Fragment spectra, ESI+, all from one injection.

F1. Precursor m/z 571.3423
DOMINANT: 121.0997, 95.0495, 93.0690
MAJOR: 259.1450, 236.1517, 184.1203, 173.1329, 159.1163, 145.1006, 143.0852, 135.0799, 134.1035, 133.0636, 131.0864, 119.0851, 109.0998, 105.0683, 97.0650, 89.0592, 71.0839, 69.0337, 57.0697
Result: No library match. No confident formula. Small ions: 173.1329 C13H17+, 159.1163 C12H15+, 145.1006 C11H13+, 143.0852 C11H11+, 119.0851 C9H11+, 97.0650 C6H9O+, 95.0495 C6H7O+, 93.0690 C7H9+, 89.0592 C4H9O2+, 69.0337 C4H5O+, 57.0697 C4H9+. Commonly read as 89.0592 (polyethylene glycol unit), though other structures fit. Retention 5.8 min.

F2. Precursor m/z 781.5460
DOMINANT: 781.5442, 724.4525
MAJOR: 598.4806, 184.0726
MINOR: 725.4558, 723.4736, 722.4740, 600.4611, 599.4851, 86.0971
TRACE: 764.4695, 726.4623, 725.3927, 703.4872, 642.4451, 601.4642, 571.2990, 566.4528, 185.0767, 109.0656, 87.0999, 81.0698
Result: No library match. No confident formula. Neutral losses: C3H9N to 722.4740. Small ions: 86.0971 C5H12N+. Retention 5.5 min.

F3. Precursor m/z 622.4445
DOMINANT: 483.4411 [C30H59O4+ loss of C2H6NO4P], 259.1901 [C14H27O4+]
MAJOR: 364.2610 [C18H39NO4P+]
MINOR: 484.4455, 260.1940, 184.0726 [C5H15NO4P+], 85.1008 [C6H13+], 83.0850 [C6H11+], 71.0857 [C5H11+]
TRACE: 560.3027, 485.4470, 365.2628, 281.2830, 155.0089, 149.1344, 121.1022, 111.0801, 97.1006 [C7H13+], 93.0701, 89.0586, 57.0693 [C4H9+], 57.0330
Result: A weak lead: PE O-27:1;O, C32H64NO8P, [M+H]+. Estimated probability 0.82. Retention 5.9 min.

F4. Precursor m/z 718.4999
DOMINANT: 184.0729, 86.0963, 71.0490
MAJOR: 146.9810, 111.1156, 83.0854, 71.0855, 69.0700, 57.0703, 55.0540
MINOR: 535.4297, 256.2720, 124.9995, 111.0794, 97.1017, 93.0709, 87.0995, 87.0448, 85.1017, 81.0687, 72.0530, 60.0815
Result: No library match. Ranked ion formulas (unconfirmed): C36H74NNaO9P+ (score 0.21, explains 81%). Small ions: 97.1017 C7H13+, 87.0448 C4H7O2+, 86.0963 C5H12N+, 85.1017 C6H13+, 83.0854 C6H11+, 71.0855 C5H11+, 69.0700 C5H9+, 60.0815 C3H10N+, 57.0703 C4H9+, 55.0540 C4H7+. Retention 5.3 min.

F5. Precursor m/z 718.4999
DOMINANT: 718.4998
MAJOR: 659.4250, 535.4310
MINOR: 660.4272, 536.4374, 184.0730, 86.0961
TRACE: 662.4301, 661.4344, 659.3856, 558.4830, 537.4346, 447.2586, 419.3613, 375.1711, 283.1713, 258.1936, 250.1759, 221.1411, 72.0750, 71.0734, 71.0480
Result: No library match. No confident formula. Neutral losses: C3H9N to 659.4250. Small ions: 86.0961 C5H12N+. Retention 5.3 min.

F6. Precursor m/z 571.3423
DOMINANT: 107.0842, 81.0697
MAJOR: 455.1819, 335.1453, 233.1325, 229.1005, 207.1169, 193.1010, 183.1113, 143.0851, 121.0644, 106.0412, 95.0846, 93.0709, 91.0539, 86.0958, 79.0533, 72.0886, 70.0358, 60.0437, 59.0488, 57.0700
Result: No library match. No confident formula. Small ions: 143.0851 C11H11+, 95.0846 C7H11+, 91.0539 C7H7+, 86.0958 C5H12N+, 81.0697 C6H9+, 79.0533 C6H7+, 60.0437 C2H6NO+, 59.0488 C3H7O+, 57.0700 C4H9+. Commonly read as 91.0539 (benzyl or tropylium), 86.0958 (leucine or isoleucine immonium), though other structures fit. Retention 5.6 min.

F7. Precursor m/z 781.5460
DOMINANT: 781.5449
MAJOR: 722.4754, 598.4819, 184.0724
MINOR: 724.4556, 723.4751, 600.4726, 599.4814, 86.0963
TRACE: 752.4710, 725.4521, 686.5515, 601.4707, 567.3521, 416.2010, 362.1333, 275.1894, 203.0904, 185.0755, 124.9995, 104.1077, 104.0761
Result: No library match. No confident formula. Small ions: 104.1077 C5H14NO+, 86.0963 C5H12N+. Retention 5.7 min.

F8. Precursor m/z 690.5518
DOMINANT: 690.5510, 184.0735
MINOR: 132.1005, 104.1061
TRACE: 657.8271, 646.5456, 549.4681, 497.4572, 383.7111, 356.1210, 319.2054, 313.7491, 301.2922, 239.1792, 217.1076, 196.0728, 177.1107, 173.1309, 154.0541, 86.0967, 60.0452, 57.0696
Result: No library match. No confident formula. Small ions: 104.1061 C5H14NO+, 86.0967 C5H12N+. Commonly read as 104.1061 (choline), though other structures fit. Retention 5.4 min.

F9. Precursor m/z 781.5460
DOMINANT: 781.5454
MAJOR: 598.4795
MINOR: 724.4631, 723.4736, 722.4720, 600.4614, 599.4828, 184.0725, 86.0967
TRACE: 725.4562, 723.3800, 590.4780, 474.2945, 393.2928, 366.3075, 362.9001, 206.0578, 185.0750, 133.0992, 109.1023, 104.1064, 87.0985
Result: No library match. No confident formula. Neutral losses: C3H9N to 722.4720. Small ions: 86.0967 C5H12N+. Retention 5.6 min.

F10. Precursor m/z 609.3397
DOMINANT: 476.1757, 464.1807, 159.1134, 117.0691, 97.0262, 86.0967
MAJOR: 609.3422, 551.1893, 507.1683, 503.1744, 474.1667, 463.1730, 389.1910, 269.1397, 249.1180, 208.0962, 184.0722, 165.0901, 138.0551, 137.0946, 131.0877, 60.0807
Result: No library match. No confident formula. Small ions: 138.0551 C7H8NO2+, 117.0691 C9H9+, 86.0967 C5H12N+, 60.0807 C3H10N+. Retention 5.4 min.

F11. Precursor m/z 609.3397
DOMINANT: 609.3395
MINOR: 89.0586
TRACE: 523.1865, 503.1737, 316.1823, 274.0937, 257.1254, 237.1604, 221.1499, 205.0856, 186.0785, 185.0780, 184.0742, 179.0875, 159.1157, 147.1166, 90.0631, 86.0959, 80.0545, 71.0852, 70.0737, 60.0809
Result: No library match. No confident formula. Small ions: 147.1166 C11H15+, 86.0959 C5H12N+, 71.0852 C5H11+, 60.0809 C3H10N+. Retention 5.3 min.

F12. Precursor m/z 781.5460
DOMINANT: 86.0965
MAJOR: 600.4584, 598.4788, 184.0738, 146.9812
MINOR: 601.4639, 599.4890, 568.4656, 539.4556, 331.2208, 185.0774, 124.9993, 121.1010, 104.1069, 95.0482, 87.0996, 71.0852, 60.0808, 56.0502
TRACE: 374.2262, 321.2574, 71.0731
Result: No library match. No confident formula. Small ions: 121.1010 C9H13+, 104.1069 C5H14NO+, 86.0965 C5H12N+, 71.0852 C5H11+, 60.0808 C3H10N+, 56.0502 C3H6N+. Retention 5.6 min.

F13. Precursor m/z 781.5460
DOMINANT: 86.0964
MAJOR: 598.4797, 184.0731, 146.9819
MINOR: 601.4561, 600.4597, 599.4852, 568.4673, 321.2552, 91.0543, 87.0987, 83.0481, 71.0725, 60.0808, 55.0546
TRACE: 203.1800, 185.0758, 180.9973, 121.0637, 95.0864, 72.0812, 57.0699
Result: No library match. No confident formula. Small ions: 91.0543 C7H7+, 86.0964 C5H12N+, 60.0808 C3H10N+, 55.0546 C4H7+. Retention 5.7 min.

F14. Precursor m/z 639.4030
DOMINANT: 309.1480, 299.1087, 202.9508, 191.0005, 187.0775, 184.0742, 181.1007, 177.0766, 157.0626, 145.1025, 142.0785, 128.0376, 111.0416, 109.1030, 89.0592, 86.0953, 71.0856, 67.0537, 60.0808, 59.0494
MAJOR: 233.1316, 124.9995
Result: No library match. No confident formula. Small ions: 89.0592 C4H9O2+, 71.0856 C5H11+, 67.0537 C5H7+, 60.0808 C3H10N+, 59.0494 C3H7O+. Commonly read as 89.0592 (polyethylene glycol unit), though other structures fit. Retention 5.2 min.

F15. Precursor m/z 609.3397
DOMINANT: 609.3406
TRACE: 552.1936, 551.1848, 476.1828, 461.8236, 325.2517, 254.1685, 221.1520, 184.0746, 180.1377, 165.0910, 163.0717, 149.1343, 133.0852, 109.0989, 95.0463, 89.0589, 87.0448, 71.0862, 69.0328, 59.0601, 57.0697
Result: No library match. No confident formula. Small ions: 89.0589 C4H9O2+, 87.0448 C4H7O2+, 71.0862 C5H11+, 59.0601 C2H7N2+, 57.0697 C4H9+. Commonly read as 89.0589 (polyethylene glycol unit), though other structures fit. Retention 5.4 min.

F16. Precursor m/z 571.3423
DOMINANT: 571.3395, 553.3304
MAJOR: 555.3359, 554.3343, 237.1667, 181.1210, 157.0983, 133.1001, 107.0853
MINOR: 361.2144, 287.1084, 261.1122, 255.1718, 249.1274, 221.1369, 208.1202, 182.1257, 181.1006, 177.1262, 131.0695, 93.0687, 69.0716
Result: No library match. No confident formula. Neutral losses: H2O to 553.3304. Small ions: 107.0853 C8H11+. Retention 5.8 min.

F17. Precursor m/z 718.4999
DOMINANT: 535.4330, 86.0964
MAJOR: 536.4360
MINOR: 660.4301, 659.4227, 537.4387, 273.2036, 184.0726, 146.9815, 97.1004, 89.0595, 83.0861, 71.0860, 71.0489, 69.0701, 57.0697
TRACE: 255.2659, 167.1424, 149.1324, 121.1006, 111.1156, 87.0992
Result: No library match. No confident formula. Small ions: 97.1004 C7H13+, 89.0595 C4H9O2+, 86.0964 C5H12N+, 83.0861 C6H11+, 71.0860 C5H11+, 69.0701 C5H9+, 57.0697 C4H9+. Retention 5.3 min.

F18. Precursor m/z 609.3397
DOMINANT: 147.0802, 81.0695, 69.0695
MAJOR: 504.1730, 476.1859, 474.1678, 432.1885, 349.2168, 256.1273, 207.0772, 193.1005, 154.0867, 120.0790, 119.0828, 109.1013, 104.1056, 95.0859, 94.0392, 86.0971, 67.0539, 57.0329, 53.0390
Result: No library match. No confident formula. Small ions: 154.0867 C8H12NO2+, 109.1013 C8H13+, 95.0859 C7H11+, 94.0392 C4H4N3+, 86.0971 C5H12N+, 81.0695 C6H9+, 69.0695 C5H9+, 67.0539 C5H7+, 57.0329 C3H5O+, 53.0390 C4H5+. Retention 5.3 min.

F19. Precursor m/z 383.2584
DOMINANT: 205.1227 [C13H17O2+ loss of C12H18O], 189.0904 [C12H13O2+ loss of C13H22O], 135.1159 [C10H15+], 135.0799 [C9H11O+], 57.0703 [C4H9+]
MAJOR: 191.1429 [C13H19O+ loss of C12H16O2], 175.1117 [C12H15O+], 163.1114 [C11H15O+], 133.0997, 133.0633, 119.0851 [C9H11+], 105.0693 [C8H9+]
MINOR: 206.1261, 192.1451, 184.0720, 163.0764, 161.0592 [C10H9O2+], 159.0820, 136.0832, 95.0858 [C7H11+], 93.0699 [C7H9+], 55.0551 [C4H7+]
Result: Best ion formula, uncertain: C25H35O3+. Estimated probability 0.84. Retention 5.5 min.

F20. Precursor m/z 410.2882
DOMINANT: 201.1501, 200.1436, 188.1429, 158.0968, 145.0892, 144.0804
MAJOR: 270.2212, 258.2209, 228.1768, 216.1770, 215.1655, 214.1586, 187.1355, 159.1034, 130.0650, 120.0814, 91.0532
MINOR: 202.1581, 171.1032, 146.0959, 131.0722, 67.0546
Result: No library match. Ranked ion formulas (unconfirmed): C27H40NS+ (score 0.20, explains 96%). Small ions: 158.0968 C11H12N+, 146.0959 C10H12N+, 144.0804 C10H10N+, 130.0650 C9H8N+, 120.0814 C8H10N+, 67.0546 C5H7+. Commonly read as 130.0650 (indole methylene), 120.0814 (phenylalanine immonium), though other structures fit. Retention 5.5 min.

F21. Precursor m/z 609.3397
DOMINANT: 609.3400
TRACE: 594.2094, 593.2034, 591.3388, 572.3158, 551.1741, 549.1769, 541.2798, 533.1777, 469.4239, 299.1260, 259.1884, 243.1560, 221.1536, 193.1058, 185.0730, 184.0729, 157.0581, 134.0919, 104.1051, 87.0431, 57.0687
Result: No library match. No confident formula. Small ions: 87.0431 C4H7O2+. Retention 5.3 min.

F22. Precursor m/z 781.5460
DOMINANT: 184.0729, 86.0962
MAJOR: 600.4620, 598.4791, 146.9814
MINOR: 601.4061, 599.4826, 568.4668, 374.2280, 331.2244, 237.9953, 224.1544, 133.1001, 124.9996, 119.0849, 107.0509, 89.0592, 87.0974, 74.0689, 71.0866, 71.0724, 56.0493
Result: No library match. No confident formula. Small ions: 119.0849 C9H11+, 89.0592 C4H9O2+, 86.0962 C5H12N+, 56.0493 C3H6N+. Retention 5.7 min.

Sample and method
Organism or sample type: Tunicata
Mass spectrometer: 6545 Q-TOF LC/MS
Preparation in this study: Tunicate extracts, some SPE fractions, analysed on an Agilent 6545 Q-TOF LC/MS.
Material: tunicate
Method: Agilent 6545 Q-TOF LC/MS
Title: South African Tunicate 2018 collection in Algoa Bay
